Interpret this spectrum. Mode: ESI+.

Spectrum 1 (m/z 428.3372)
  81.0701 (50) = C6H9+
  83.0857 (42) = C6H11+
  95.0855 (116) = C7H11+
  109.1012 (122) = C8H13+
  173.1172 (53) = C9H17O3+
  183.1744 (60) = C12H23O+
  257.2112 (999) = C15H29O3+
What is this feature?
Likely formula C24H42O5 ([M+NH4]+, ion C24H46NO5+). A better scan would help confirm this. (p = 0.79). Observed at 11.0 min.

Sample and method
Source given for the study: environmental samples
Instrument: Q Exactive
Material: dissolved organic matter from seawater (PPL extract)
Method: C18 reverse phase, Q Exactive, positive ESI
Extract: solid phase extraction (PPL), methanol
Project: Lab ETNP 2017 and 2018
Keywords: DOM, marine metabolomes
